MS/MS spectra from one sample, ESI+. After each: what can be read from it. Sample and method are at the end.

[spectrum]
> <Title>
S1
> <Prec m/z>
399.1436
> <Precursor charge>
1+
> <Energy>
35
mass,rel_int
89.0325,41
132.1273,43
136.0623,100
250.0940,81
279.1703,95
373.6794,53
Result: Best ion formula, uncertain: C15H23N6O5S+. RT 741 s.
Annotated peaks: m/z 136.0623 C5H6N5+ | m/z 250.0940 C10H12N5O3+ | m/z 279.1703 C13H21N5O2+•

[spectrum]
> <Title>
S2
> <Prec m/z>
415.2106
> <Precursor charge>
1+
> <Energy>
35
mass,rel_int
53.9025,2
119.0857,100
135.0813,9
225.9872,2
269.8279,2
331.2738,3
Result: Best ion formula, uncertain: C24H31O6+. RT 1378 s.
Annotated peaks: m/z 119.0857 C9H11+ | m/z 135.0813 C9H11O+
Ranked candidates: Dimethyldibenzylidene sorbitol, Cc1ccc(C2OC3COC(c4ccc(C)c(C)c4)OC3C(C(O)CO)O2)cc1C as [M+H]+, p=0.22 | CCc1ccc(C2OC3COC(c4ccc(CC)cc4)OC3C(C(O)CO)O2)cc1 as [M+H]+, p=0.18 | Schizandrin, COc1cc2c(c(OC)c1OC)-c1c(cc(OC)c(OC)c1OC)CC(C)(O)C(C)C2 as [M+H-H2O]+, p=0.11 | none of these, p=0.49

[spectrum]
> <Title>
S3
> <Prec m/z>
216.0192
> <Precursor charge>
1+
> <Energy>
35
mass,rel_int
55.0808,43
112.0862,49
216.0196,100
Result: Best ion formula, uncertain: C6H8NaO7+. What was isolated is the M+1 isotope of that ion. RT 648 s.

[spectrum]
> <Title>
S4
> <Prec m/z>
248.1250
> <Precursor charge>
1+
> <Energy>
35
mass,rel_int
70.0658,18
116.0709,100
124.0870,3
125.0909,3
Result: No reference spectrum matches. No formula scored well. Fragments with one fitting formula: 116.0709 C5H10NO2+, 70.0658 C4H8N+. Often a marker: 70.0658 (proline immonium); isomers are possible. RT 357 s.

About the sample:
Sample origin: Mus musculus
Instrument: Thermo Q Exactive Orbitrap
Study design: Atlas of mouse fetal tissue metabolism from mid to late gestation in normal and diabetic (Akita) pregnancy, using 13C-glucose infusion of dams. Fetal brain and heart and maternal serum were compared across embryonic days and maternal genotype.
Time: embryonic day 15
Genotype: wild type dam
Material: fetal brain
Health: normal pregnancy (euglycemic)
Treatment: 13C-glucose infusion of dam for 3 hours
Dataset: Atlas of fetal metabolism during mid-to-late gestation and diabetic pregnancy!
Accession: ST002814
